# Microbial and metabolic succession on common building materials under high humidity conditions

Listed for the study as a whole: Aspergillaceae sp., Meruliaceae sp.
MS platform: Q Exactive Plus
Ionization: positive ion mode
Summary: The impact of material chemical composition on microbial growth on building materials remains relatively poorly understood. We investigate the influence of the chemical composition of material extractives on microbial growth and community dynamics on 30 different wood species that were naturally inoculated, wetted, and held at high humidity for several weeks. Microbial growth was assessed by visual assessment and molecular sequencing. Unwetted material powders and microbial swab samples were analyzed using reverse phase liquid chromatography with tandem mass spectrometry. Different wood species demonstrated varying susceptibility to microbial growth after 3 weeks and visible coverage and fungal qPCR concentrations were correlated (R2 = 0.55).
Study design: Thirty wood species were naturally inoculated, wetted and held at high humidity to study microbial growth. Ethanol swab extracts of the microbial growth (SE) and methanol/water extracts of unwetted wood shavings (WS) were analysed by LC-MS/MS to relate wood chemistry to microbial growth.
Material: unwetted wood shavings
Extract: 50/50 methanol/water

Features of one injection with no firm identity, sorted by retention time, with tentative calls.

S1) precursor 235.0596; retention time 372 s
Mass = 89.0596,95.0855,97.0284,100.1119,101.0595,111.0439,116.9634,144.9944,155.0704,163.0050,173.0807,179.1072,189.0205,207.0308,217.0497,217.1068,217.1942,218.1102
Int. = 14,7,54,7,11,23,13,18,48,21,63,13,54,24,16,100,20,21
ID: Likely formula C12H10O5 ([M+H]+, ion C12H11O5+). Some main peaks are unassigned, so the spectrum may be mixed.

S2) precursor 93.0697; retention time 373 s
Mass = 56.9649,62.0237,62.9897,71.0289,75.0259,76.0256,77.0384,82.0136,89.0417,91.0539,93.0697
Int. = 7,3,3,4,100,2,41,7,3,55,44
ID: Composition C7H9+; not identified further.

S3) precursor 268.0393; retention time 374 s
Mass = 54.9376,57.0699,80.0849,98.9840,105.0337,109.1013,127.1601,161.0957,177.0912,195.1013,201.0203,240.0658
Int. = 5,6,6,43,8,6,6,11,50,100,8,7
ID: Small ions: 57.0699 C4H9+.

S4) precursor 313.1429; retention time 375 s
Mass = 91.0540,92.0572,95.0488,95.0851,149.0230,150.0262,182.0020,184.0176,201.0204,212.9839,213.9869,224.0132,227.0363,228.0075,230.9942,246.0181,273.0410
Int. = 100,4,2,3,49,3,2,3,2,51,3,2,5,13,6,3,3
ann = C7H7+,-,-,-,C8H5O3+,-,-,-,-,-,-,-,-,-,-,-,-
ID: Tentatively Benzyl butyl phthalate, CCCCOC(=O)c1ccccc1C(=O)OCc1ccccc1 or a related isomer (C19H20O4, [M+H]+). A better scan would help confirm this. Confidence 0.51.
Chance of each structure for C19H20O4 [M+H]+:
- Benzyl butyl phthalate, CCCCOC(=O)c1ccccc1C(=O)OCc1ccccc1: 0.51
- 1-O-benzyl 2-O-(2-methylpropyl) benzene-1,2-dicarboxylate, CC(C)COC(=O)c1ccccc1C(=O)OCc1ccccc1: 0.03
- not listed: 0.46

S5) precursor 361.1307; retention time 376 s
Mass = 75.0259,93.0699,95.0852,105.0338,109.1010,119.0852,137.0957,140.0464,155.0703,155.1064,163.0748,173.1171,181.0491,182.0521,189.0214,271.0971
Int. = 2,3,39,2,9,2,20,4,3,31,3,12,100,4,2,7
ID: Candidate ion formulas, none certain: C18H22N2O4P+ 0.38; C16H25O7S+ 0.37. Small ions: 109.1010 C8H13+, 95.0852 C7H11+.

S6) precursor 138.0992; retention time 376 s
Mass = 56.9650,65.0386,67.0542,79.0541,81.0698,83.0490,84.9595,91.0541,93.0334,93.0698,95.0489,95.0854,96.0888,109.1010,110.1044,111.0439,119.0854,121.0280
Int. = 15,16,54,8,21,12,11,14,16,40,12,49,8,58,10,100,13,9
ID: Not annotated.

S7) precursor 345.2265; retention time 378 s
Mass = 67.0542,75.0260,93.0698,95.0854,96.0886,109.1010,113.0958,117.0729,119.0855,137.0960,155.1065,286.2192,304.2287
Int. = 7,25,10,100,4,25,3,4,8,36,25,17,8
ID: Candidate ion formulas, none certain: C18H33O6+ 0.41. Small ions: 119.0855 C9H11+, 109.1010 C8H13+, 95.0854 C7H11+, 93.0698 C7H9+, 67.0542 C5H7+.

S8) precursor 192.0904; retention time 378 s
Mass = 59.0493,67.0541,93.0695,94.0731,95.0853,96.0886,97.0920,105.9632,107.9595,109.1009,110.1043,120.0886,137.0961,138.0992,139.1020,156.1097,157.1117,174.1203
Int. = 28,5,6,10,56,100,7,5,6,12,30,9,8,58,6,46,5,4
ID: Small ions: 67.0541 C5H7+, 59.0493 C3H7O+.

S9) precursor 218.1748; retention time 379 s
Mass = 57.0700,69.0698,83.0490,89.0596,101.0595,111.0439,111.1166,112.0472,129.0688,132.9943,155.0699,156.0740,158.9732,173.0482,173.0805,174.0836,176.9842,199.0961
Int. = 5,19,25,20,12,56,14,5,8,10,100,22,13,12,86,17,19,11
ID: Best ion formula, uncertain: C11H24NO3+. Some main peaks are unassigned, so the spectrum may be mixed.

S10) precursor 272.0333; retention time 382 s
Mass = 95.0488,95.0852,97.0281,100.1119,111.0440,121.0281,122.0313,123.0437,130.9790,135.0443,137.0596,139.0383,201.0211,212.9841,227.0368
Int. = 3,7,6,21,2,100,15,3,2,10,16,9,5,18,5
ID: Candidate ion formulas, none certain: C9H10N3O5S+ 0.67. The first would be C9H9N3O5S as [M+H]+. If C9H10N3O5S+: peaks explained: 212.9841 C8H5O5S+, 201.0211 C8H9O4S+, 139.0383 C7H7O3+, 137.0596 C8H9O2+, 135.0443 C8H7O2+, 121.0281 C7H5O2+, 97.0281 C5H5O2+.

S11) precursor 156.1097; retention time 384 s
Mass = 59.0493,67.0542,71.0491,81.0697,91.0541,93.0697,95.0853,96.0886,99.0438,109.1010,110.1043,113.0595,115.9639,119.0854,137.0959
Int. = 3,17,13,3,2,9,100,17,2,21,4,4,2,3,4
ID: Likely formula C9H14O2 ([M+H]+, ion C9H15O2+). What was isolated is the M+1 isotope of that ion. Confidence 0.76.

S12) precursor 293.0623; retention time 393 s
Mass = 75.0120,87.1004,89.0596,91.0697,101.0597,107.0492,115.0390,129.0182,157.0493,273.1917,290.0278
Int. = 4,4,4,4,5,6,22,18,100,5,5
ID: Candidate ion formulas, none certain: C7H18O10P+ 0.42; C12H14NaO7+ 0.38; C9H13N2O9+ 0.09. Small ions: 115.0390 C5H7O3+.

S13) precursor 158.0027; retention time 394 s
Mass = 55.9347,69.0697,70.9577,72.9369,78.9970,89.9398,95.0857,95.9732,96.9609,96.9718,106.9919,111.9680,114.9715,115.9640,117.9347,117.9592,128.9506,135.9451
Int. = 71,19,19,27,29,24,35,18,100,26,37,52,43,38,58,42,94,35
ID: Likely inorganic or metal-containing ion. Confidence 0.80.

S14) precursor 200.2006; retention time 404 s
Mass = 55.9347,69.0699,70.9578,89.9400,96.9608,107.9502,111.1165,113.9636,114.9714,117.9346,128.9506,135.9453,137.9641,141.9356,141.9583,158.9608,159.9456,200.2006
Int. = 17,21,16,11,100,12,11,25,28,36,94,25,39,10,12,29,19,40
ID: Best ion formula, uncertain: C12H26NO+. The call may need more than this one scan. Some main peaks are unassigned, so the spectrum may be mixed.

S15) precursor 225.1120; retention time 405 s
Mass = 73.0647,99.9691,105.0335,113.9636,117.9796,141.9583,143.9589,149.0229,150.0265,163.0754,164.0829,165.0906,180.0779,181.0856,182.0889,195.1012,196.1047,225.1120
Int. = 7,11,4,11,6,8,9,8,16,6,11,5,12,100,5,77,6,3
ann = C4H9O+,-,-,-,-,-,-,-,-,C10H11O2+,C10H12O2+•,C10H13O2+,C10H12O3+•,C10H13O3+,-,C11H15O3+,-,precursor
ID: Likely formula C12H16O4 ([M+H]+, ion C12H17O4+). Confidence 0.77.

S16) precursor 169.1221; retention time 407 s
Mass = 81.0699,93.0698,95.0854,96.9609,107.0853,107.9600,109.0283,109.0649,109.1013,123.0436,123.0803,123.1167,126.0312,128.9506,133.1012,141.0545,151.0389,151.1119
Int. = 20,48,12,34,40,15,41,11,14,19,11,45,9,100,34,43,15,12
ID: Likely formula C10H16O2 ([M+H]+, ion C10H17O2+).

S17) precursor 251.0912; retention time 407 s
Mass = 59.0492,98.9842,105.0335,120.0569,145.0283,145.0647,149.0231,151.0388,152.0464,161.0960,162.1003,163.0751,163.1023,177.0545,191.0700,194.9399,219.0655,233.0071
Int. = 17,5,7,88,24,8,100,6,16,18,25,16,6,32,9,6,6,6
ann = C3H7O+,-,C7H5O+,C8H8O+•,C9H5O2+,C10H9O+,C8H5O3+,C8H7O3+,C8H8O3+•,C11H13O+,-,C10H11O2+,-,C10H9O3+,C11H11O3+,-,C12H11O4+,-
ID: Likely formula C13H14O5 ([M+H]+, ion C13H15O5+). Confidence 0.88.

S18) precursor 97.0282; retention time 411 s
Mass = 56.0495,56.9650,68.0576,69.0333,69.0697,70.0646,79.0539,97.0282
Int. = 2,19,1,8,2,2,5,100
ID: Likely formula C5H4O2 ([M+H]+, ion C5H5O2+).

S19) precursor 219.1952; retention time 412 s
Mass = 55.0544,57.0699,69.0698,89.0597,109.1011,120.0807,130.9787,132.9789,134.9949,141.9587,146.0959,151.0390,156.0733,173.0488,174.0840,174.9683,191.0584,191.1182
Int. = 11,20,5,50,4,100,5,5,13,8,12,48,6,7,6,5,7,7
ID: Small ions: 89.0597 C4H9O2+, 57.0699 C4H9+. Commonly read as 89.0597 (polyethylene glycol unit), though other structures fit.

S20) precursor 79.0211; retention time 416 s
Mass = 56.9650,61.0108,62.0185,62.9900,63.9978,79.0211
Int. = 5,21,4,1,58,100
ann = -,C2H5S+,-,-,-,precursor
ID: C2H6OS, seen as [M+H]+; assigned to Dimethyl sulfoxide, C[S+](C)[O-]. Confidence 0.90.
Chance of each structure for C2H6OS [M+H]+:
- Dimethyl sulfoxide, C[S+](C)[O-]: 0.90
- not listed: 0.10

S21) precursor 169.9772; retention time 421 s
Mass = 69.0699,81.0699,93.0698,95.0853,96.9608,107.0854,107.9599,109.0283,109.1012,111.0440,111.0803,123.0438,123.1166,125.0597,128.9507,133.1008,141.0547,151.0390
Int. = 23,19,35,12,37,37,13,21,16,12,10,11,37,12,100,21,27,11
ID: Probably not a sample metabolite as such: iron adduct ion, FeC4H6N2O2+. A better scan would help confirm this. Confidence 0.94.

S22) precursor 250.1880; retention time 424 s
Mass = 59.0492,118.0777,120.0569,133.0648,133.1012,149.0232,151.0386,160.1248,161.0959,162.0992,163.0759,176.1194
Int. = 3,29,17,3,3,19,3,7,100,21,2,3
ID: Likely formula C16H24O2 ([M+H]+, ion C16H25O2+). What was isolated is the M+1 isotope of that ion. Confidence 0.78.

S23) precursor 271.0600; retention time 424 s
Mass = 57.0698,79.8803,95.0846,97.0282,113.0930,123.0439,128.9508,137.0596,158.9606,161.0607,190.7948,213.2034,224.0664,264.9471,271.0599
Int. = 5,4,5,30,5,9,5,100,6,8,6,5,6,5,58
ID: Composition C15H11O5+; not identified further. A better scan would help confirm this.

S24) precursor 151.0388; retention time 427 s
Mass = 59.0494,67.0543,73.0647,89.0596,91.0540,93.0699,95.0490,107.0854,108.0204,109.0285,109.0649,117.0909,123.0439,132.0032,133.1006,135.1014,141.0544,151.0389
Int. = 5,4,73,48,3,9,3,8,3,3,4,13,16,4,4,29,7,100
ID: Composition C8H7O3+; not identified further. Another ion of the same compound would help confirm this.

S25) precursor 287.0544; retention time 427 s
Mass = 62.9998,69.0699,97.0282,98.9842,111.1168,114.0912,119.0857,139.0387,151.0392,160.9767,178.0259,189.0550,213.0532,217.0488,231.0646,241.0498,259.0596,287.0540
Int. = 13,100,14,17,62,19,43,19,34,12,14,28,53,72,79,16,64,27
ann = -,-,C5H5O2+,-,-,-,-,C7H7O3+,C8H7O3+,-,C9H6O4+•,C11H9O3+,C13H9O3+,C12H9O4+,C13H11O4+,C14H9O4+,C14H11O5+,precursor
ID: Composition C15H11O6+; not identified further. Confidence 1.00.
